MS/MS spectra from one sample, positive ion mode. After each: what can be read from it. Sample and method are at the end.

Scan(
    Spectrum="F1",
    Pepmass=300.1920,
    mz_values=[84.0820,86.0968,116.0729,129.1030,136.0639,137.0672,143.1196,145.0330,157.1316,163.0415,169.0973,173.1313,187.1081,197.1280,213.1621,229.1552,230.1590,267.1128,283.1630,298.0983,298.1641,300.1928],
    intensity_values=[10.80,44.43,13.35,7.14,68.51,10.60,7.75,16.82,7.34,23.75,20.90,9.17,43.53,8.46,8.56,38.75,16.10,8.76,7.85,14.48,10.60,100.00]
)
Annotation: C14H26N3O4+; most likely C14H25N3O4 as [M+H]+. No structure assigned. A better scan would help confirm this. Eluted at 111 s.
Chance of each structure for C14H25N3O4 [M+H]+: Ala-Pro-Ile, CCC(C)C(NC(=O)C1CCCN1C(=O)C(C)N)C(=O)O: 0.09; Ala-Pro-Leu, CC(C)CC(NC(=O)C1CCCN1C(=O)C(C)N)C(=O)O: 0.04; something else: 0.87

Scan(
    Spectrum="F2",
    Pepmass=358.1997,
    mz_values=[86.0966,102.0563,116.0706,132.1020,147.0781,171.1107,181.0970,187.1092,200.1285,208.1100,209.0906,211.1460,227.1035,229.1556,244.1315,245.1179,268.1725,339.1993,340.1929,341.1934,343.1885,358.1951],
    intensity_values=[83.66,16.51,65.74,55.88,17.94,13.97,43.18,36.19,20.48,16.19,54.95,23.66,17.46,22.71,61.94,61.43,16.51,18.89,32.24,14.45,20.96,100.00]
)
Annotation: Precursor loses C5H7NO3 to 229.1556. Small ions: 132.1020 C6H14NO2+, 116.0706 C5H10NO2+, 86.0966 C5H12N+. Possible markers: 86.0966 (leucine or isoleucine immonium). Formula candidates: C14H33NO7P+, score 0.10. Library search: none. Eluted at 111 s.

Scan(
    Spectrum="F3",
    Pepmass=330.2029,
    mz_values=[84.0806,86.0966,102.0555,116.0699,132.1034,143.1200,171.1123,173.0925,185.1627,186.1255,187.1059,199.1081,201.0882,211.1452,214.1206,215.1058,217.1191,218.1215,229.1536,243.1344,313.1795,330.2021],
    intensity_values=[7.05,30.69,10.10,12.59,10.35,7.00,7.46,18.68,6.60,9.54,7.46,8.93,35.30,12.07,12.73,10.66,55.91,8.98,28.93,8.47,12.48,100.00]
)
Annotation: C15H28N3O5+; most likely C15H27N3O5 as [M+H]+. No structure assigned. Eluted at 112 s.

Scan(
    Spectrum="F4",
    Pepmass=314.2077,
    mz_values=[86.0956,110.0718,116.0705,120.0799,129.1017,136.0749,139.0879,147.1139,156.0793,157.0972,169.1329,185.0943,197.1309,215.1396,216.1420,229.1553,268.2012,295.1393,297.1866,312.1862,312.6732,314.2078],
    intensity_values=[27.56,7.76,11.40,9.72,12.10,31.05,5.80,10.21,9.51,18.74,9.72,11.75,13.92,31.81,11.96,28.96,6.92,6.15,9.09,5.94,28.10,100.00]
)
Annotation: Precursor loses CH2O2 to 268.2012. Best ion formula, uncertain: C15H28N3O4+. Eluted at 112 s.

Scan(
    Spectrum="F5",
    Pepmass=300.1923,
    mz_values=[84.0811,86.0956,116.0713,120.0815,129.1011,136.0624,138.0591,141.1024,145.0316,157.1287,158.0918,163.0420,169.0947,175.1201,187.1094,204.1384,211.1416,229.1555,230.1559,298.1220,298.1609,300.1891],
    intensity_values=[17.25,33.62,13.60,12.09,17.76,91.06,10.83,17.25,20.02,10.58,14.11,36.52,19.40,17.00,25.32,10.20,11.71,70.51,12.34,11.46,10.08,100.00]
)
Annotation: Small ions: 158.0918 C6H12N3O2+, 141.1024 C7H13N2O+, 84.0811 C5H10N+. Possible markers: 84.0811 (lysine or pipecolate immonium). Formula: undetermined. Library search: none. Eluted at 112 s.

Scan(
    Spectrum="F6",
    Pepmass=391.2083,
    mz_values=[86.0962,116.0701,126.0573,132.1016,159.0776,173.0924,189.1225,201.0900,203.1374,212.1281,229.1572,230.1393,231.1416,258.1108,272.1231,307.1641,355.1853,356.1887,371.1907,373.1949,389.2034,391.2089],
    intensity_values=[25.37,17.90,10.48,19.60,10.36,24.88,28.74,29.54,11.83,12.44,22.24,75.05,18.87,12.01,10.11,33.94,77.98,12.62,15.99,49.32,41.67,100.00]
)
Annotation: Small ions: 132.1016 C6H14NO2+, 116.0701 C5H10NO2+, 86.0962 C5H12N+. Possible markers: 86.0962 (leucine or isoleucine immonium). Formula candidates: C17H31N2O8+, score 0.43. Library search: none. Eluted at 113 s.

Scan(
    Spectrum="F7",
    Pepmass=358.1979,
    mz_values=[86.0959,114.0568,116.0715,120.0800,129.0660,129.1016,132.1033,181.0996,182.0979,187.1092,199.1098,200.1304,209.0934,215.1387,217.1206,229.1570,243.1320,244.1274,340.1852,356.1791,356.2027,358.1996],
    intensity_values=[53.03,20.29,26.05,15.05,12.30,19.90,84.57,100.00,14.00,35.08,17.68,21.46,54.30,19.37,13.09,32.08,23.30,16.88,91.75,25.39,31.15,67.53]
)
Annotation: Small ions: 129.0660 C5H9N2O2+, 120.0800 C8H10N+, 86.0959 C5H12N+. Possible markers: 120.0800 (phenylalanine immonium), 86.0959 (leucine or isoleucine immonium). Formula: undetermined. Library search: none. Eluted at 113 s.

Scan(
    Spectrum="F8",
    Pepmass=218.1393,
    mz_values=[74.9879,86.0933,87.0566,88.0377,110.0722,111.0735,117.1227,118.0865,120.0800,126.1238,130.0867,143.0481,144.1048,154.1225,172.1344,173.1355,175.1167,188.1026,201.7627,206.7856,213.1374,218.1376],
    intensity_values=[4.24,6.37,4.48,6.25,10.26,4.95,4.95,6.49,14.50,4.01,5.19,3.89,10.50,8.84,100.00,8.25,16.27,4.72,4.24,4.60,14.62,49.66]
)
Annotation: Precursor loses CH2O2 to 172.1344. Peaks explained: 154.1225 C9H16NO+, 120.0800 C8H10N+, 118.0865 C5H12NO2+. Composition C10H20NO4+; not identified further. Eluted at 113 s.

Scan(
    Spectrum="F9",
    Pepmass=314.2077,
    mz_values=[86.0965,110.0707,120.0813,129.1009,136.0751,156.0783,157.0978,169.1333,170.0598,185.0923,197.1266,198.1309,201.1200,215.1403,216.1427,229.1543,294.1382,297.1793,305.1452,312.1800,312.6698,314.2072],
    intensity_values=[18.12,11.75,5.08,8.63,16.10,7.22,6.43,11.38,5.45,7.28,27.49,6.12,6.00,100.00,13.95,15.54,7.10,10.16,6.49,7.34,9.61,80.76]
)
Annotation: Best ion formula, uncertain: C15H28N3O4+. A better scan would help confirm this. Eluted at 114 s.

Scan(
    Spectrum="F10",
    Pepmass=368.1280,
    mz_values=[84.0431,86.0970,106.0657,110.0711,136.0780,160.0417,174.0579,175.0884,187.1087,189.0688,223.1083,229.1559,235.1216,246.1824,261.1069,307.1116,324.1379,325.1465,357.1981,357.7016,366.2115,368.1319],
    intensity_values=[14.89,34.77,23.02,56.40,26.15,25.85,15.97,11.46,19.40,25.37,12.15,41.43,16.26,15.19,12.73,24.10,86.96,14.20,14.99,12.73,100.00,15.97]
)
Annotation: Precursor loses CO2 to 324.1379. C16H22N3O5S+; most likely C16H21N3O5S as [M+H]+. No structure assigned. A better scan would help confirm this. Eluted at 114 s.
Chance of each structure for C16H21N3O5S [M+H]+: CC1(C)SC(C(NC(=O)C(N)c2ccccc2)C(=O)O)NC1C(=O)O: 0.46; something else: 0.54

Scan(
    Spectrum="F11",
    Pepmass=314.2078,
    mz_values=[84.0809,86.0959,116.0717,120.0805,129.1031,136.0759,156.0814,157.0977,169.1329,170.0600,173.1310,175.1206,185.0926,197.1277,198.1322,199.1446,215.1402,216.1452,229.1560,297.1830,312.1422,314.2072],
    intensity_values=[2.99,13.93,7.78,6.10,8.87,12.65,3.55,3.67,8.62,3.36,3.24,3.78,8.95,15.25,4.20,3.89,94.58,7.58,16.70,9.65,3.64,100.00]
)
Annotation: Fragments: 197.1277 C10H17N2O2+, 86.0959 C5H12N+. C15H28N3O4+; most likely C15H27N3O4 as [M+H]+. No structure assigned. Eluted at 115 s.

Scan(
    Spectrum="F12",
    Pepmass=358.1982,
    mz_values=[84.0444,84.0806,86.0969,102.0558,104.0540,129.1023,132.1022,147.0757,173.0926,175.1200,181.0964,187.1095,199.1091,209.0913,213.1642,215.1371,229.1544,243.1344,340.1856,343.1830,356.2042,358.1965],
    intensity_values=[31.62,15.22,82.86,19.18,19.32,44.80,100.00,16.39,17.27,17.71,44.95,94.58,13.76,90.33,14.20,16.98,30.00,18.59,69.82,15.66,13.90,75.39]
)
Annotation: Precursor loses C5H7NO3 to 229.1544. C16H28N3O6+; most likely C16H27N3O6 as [M+H]+. No structure assigned. Eluted at 115 s.

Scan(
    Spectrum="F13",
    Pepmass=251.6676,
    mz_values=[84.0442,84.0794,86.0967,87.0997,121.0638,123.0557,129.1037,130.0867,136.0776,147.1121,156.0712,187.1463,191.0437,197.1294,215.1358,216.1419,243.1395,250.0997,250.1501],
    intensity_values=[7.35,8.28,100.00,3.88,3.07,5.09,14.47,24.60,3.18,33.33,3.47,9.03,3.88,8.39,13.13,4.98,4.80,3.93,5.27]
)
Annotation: Formula: undetermined. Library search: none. Eluted at 115 s.

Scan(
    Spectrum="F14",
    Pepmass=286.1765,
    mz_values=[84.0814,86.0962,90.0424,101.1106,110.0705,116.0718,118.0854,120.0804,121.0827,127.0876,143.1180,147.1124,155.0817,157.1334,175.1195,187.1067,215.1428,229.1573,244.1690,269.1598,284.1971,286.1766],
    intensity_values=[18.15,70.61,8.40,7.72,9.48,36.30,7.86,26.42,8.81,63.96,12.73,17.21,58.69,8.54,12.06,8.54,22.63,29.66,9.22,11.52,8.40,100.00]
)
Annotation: Precursor loses C5H7NO3 to 157.1334. Assigned ions: 155.0817 C7H11N2O2+, 147.1124 C6H15N2O2+, 143.1180 C7H15N2O+, 120.0804 C8H10N+, 86.0962 C5H12N+, 84.0814 C5H10N+. C13H24N3O4+; most likely C13H23N3O4 as [M+H]+. No structure assigned. Eluted at 115 s.
Chance of each structure for C13H23N3O4 [M+H]+: CC(C)CC(N)C(=O)NCC(=O)N1CCCC1C(=O)O: 0.14; Gly-Pro-Ile, CCC(C)C(NC(=O)C1CCCN1C(=O)CN)C(=O)O: 0.05; CC=C(N)C(=O)NC(C)C(=O)NC(CC(C)C)C(=O)O (in silico): 0.03; something else: 0.78

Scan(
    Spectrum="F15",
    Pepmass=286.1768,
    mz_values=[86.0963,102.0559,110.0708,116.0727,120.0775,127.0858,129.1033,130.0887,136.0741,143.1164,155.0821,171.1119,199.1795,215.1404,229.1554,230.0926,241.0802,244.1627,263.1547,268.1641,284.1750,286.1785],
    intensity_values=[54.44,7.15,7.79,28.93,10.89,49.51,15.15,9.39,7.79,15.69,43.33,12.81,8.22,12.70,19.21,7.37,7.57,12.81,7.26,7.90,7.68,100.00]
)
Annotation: Small ions: 110.0708 C5H8N3+, 86.0963 C5H12N+. Possible markers: 86.0963 (leucine or isoleucine immonium). Formula: undetermined. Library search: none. Eluted at 116 s.

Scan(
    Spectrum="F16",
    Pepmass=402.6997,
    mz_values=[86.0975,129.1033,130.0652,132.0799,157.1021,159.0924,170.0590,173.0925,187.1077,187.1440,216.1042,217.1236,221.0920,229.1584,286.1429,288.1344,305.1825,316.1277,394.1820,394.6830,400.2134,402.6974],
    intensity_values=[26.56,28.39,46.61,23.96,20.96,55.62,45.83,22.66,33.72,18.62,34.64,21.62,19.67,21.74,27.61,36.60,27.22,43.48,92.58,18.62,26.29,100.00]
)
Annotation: Small ions: 130.0652 C9H8N+. Possible markers: 130.0652 (indole methylene). Formula: undetermined. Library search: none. Eluted at 116 s.

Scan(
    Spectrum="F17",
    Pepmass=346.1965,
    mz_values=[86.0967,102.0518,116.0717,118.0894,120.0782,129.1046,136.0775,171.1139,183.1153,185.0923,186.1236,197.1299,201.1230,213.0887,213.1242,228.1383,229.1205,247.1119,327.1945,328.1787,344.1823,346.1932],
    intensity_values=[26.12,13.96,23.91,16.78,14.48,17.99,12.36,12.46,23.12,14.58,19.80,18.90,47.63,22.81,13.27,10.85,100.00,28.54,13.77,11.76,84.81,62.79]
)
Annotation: Small ions: 86.0967 C5H12N+. Possible markers: 86.0967 (leucine or isoleucine immonium). Formula: undetermined. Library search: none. Eluted at 116 s.

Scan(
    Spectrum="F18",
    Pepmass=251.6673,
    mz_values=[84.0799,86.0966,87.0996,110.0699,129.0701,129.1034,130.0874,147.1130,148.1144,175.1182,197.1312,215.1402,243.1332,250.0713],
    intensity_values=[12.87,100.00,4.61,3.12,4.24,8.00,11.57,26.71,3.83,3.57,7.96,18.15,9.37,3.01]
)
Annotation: Formula: undetermined. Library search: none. Eluted at 117 s.

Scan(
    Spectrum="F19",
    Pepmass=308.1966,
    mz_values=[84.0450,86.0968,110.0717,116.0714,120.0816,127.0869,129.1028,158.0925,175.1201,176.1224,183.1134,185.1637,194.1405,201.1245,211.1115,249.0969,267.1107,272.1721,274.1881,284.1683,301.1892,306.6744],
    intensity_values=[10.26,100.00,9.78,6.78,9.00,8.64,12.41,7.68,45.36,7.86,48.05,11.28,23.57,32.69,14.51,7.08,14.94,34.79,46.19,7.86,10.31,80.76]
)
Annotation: C16H26N3O3+; most likely C16H25N3O3 as [M+H]+. No structure assigned. Eluted at 117 s.

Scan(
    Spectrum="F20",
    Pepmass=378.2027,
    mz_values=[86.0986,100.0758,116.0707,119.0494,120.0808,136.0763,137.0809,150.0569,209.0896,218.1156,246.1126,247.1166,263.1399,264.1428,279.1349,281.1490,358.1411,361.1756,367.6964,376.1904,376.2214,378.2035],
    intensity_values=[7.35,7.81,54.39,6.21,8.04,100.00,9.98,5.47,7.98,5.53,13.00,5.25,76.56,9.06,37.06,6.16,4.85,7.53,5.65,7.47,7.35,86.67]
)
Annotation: Tentatively Val-Tyr-Pro, CC(C)C(N)C(=O)NC(Cc1ccc(O)cc1)C(=O)N1CCCC1C(=O)O or a related isomer (C19H27N3O5, [M+H]+). Class: Carboxylic acids and derivatives. Eluted at 117 s.
Chance of each structure for C19H27N3O5 [M+H]+: Val-Tyr-Pro, CC(C)C(N)C(=O)NC(Cc1ccc(O)cc1)C(=O)N1CCCC1C(=O)O: 0.13; NCCCCC(=O)NC(Cc1ccc(O)cc1)C(=O)N1CCCC1C(=O)O (in silico): 0.11; Tyr-Val-Pro, CC(C)C(NC(=O)C(N)Cc1ccc(O)cc1)C(=O)N1CCCC1C(=O)O: 0.07; something else: 0.69

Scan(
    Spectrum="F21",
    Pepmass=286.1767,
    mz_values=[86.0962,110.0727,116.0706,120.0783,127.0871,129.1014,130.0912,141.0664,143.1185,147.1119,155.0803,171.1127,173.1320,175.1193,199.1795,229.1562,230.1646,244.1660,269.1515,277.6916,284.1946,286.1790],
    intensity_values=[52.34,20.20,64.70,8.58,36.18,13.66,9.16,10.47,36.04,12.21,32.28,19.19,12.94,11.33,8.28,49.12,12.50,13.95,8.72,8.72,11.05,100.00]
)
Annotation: Precursor loses C2H2O to 244.1660. Small ions: 173.1320 C13H17+, 171.1127 C8H15N2O2+, 127.0871 C6H11N2O+, 116.0706 C5H10NO2+, 86.0962 C5H12N+. Possible markers: 86.0962 (leucine or isoleucine immonium). Formula: undetermined. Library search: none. Eluted at 117 s.

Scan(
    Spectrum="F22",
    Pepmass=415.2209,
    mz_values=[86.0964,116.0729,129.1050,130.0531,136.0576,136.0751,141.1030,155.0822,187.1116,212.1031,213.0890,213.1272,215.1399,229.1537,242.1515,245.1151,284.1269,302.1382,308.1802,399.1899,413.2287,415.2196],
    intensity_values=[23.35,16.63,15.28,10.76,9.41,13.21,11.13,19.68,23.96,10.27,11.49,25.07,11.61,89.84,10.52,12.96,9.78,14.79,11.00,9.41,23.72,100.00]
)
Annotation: Small ions: 86.0964 C5H12N+. Possible markers: 86.0964 (leucine or isoleucine immonium). Formula: undetermined. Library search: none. Eluted at 118 s.

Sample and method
Organism or sample type: Mus musculus
Mass spectrometer: maXis
Preparation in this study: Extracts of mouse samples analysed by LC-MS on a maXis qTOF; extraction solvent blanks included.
Sample: model: STAM; genotype: Cd8a knockout
Study: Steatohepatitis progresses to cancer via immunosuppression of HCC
Tags: HCC, NAFLD, NASH
